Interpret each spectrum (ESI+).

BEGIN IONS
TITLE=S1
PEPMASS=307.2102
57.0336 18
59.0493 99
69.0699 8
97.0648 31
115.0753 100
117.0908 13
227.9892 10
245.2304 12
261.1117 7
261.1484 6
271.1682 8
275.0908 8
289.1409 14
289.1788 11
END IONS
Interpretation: Tentative composition C15H31O6+. tR 14.6 min.

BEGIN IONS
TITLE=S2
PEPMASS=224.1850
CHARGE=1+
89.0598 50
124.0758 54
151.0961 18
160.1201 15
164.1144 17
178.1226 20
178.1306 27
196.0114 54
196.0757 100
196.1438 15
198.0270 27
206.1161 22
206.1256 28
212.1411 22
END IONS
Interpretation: Tentative composition C10H26NO4+. tR 14.7 min.

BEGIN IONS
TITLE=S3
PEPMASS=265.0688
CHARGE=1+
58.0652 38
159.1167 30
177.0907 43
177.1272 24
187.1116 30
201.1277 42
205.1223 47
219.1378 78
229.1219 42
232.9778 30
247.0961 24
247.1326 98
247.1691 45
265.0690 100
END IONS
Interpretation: The ion is C12H10N4NaO2+. Another ion of the same compound would help confirm this. tR 14.7 min.

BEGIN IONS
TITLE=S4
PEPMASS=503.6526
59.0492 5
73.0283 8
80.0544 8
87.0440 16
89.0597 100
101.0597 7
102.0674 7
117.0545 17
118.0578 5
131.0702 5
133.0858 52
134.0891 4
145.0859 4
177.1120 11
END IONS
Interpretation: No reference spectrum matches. No confident formula. Small ions: 117.0545 C5H9O3+, 89.0597 C4H9O2+, 87.0440 C4H7O2+, 73.0283 C3H5O2+. Commonly read as 89.0597 (polyethylene glycol unit), though other structures fit. tR 14.8 min.

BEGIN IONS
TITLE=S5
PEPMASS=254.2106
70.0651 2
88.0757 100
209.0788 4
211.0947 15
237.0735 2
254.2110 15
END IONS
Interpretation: Tentative composition C15H28NO2+. tR 14.9 min.

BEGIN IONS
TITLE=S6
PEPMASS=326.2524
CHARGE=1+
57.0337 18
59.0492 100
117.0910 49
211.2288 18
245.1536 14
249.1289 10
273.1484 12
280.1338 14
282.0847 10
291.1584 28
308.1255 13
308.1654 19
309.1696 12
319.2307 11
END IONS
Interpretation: Tentative composition C15H36NO6+. Another ion of the same compound would help confirm this. tR 15.0 min.

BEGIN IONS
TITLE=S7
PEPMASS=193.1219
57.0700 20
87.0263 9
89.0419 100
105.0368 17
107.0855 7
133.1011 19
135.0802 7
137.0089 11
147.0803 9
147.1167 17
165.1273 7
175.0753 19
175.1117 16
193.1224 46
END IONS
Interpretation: The ion is C12H17O2+. tR 15.0 min.

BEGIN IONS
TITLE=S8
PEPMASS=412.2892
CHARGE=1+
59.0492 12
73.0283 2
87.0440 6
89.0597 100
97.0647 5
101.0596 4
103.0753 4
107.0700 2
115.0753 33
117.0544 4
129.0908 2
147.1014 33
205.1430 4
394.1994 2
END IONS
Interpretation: Likely formula C19H38O8 ([M+NH4]+, ion C19H42NO8+). A better scan would help confirm this. tR 15.2 min.

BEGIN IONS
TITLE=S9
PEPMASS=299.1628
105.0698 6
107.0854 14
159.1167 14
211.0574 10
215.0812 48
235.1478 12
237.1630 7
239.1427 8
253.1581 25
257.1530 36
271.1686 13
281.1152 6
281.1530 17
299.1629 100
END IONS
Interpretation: The ion is C19H23O3+. tR 15.3 min.

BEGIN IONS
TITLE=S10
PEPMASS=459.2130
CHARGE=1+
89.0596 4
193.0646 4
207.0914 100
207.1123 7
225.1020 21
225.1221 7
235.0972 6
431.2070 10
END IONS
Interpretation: Tentatively CCCCc1nc(C)c(CC(=O)O)c(=O)n1Cc1ccc(-c2ccccc2-c2nn[nH]n2)cc1 (C25H26N6O3, [M+H]+). tR 15.4 min.
Structure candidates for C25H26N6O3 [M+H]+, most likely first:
CCCCc1nc(C)c(CC(=O)O)c(=O)n1Cc1ccc(-c2ccccc2-c2nn[nH]n2)cc1: 0.53
CC(O)CCC1=NC2(CCC(=O)C2)C(=O)N1Cc1ccc(-c2ccccc2-c2nn[nH]n2)cc1 (in silico): 0.03
other: 0.44

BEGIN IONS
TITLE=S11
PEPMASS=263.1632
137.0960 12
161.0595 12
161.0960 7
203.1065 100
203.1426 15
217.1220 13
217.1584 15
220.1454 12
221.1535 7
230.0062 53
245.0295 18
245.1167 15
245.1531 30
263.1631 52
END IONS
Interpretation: Likely formula C16H22O3 ([M+H]+, ion C16H23O3+). tR 15.5 min.

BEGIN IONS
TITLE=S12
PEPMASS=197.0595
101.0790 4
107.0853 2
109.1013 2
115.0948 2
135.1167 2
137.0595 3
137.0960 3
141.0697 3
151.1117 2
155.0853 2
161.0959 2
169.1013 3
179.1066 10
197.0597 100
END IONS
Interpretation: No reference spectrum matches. No confident formula. Small ions: 141.0697 C11H9+. tR 15.5 min.

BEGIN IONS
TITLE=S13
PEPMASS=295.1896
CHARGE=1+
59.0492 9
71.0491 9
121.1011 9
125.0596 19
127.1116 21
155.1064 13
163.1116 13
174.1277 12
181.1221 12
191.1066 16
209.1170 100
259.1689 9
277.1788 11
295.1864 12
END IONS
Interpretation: Likely formula C17H26O4 ([M+H]+, ion C17H27O4+). tR 15.6 min.

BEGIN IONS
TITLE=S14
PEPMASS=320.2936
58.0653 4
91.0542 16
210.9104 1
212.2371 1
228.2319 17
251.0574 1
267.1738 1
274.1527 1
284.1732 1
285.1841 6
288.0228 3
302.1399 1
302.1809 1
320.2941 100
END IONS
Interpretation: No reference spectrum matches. No confident formula. Small ions: 91.0542 C7H7+, 58.0653 C3H8N+. Commonly read as 91.0542 (benzyl or tropylium), though other structures fit. tR 15.7 min.

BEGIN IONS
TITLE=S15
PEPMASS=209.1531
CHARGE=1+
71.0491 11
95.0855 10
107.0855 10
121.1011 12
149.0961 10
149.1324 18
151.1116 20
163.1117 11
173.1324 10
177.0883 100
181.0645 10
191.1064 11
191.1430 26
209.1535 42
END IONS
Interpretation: Likely formula C13H20O2 ([M+H]+, ion C13H21O2+). tR 15.7 min.
Structure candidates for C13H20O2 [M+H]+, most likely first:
CC(=O)C=CC12OC1(C)CCCC2(C)C: 0.06
hydroxy-beta-ionone, CC(=O)C=CC1=C(C)CC(O)CC1(C)C: 0.04
other: 0.90

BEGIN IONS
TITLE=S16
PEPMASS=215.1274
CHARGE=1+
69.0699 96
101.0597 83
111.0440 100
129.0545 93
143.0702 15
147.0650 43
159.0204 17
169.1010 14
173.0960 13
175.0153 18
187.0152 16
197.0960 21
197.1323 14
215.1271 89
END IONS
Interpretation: Likely formula C11H18O4 ([M+H]+, ion C11H19O4+). tR 15.8 min.
Structure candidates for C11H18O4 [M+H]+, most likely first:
1,7-dioxacyclotridecane-8,13-dione, O=C1CCCCC(=O)OCCCCCO1: 0.07
3,3-dimethyl-1,5-dioxacycloundecane-6,11-dione, CC1(C)COC(=O)CCCCC(=O)OC1: 0.04
other: 0.89

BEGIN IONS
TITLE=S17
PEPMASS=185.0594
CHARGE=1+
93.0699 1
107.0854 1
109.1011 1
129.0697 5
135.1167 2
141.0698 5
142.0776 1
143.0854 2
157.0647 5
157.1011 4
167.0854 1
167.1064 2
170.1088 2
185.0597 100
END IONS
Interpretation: The ion is C12H9O2+. tR 15.8 min.

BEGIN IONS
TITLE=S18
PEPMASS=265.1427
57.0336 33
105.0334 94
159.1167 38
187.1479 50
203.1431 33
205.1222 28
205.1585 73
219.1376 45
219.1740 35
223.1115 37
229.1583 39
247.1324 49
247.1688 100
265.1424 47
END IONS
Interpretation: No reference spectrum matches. No confident formula. Losses from the precursor: H2O to 247.1324, CH2O2 to 219.1376, C2H4O2 to 205.1222. Small ions: 159.1167 C12H15+, 57.0336 C3H5O+. tR 15.8 min.

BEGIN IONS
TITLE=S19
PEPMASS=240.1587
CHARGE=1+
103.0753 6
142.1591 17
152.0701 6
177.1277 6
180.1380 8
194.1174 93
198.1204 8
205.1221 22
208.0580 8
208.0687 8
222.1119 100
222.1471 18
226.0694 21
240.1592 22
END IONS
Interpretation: Likely formula C13H21NO3 ([M+H]+, ion C13H22NO3+). tR 15.9 min.

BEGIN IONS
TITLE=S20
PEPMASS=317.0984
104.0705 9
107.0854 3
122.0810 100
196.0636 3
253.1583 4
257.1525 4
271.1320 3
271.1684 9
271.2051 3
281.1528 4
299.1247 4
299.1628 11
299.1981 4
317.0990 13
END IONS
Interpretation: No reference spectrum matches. No confident formula. Small ions: 122.0810 C4H12NO3+, 104.0705 C4H10NO2+. tR 15.9 min.

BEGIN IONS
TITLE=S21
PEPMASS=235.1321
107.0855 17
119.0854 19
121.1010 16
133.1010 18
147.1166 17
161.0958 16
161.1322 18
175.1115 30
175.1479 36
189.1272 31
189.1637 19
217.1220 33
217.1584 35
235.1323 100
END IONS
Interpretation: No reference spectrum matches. No confident formula. Losses from the precursor: H2O to 217.1220, CH2O2 to 189.1272, C2H4O2 to 175.1115, C2H2O3 to 161.1322. Small ions: 161.1322 C12H17+, 147.1166 C11H15+, 133.1010 C10H13+, 119.0854 C9H11+, 107.0855 C8H11+. tR 15.9 min.

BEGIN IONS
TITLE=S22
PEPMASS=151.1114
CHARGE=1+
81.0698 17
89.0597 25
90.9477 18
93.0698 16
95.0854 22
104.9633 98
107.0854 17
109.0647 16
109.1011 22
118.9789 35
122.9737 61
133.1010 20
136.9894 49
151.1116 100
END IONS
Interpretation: Tentative composition C10H15O+. tR 16.0 min.

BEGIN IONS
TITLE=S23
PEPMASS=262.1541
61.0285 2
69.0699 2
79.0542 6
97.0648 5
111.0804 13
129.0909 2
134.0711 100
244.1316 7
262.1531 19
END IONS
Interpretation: Likely formula C14H19N3O2 ([M+H]+, ion C14H20N3O2+). tR 16.0 min.

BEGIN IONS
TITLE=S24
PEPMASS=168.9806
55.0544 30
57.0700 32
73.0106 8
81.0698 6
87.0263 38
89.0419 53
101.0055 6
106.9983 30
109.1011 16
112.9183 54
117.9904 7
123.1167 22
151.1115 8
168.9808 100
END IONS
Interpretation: Tentative composition C4H9OS3+. tR 16.1 min.

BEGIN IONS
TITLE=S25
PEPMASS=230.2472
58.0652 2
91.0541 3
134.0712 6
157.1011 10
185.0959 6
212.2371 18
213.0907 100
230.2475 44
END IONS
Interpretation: Tentative composition C14H32NO+. Some main peaks are unassigned, so the spectrum may be mixed. tR 16.1 min.

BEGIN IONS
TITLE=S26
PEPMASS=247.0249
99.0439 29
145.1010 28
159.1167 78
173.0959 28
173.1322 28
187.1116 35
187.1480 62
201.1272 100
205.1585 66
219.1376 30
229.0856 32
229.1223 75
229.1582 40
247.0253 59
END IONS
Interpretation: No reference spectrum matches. No confident formula. tR 16.1 min.

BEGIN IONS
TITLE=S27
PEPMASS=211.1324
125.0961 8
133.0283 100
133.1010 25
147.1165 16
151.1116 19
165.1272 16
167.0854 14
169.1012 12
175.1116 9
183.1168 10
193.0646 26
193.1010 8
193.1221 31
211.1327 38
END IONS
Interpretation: The ion is C12H19O3+. tR 16.3 min.

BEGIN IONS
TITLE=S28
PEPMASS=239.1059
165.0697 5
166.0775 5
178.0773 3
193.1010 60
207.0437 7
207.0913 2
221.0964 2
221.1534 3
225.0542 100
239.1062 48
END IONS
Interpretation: Likely formula C16H14O2 ([M+H]+, ion C16H15O2+). tR 16.3 min.

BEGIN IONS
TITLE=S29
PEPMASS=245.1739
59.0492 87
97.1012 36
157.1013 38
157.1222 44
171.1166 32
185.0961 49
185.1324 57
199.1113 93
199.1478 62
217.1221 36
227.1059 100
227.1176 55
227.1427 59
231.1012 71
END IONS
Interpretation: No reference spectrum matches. No confident formula. Small ions: 97.1012 C7H13+, 59.0492 C3H7O+. tR 16.3 min.

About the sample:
Instrument: Q Exactive HF
Material: river surface water
Setting: river, Luxembourg monitoring
Extract: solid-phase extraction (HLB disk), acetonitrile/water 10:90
Method: LC-HRMS Q Exactive HF, positive mode
Project: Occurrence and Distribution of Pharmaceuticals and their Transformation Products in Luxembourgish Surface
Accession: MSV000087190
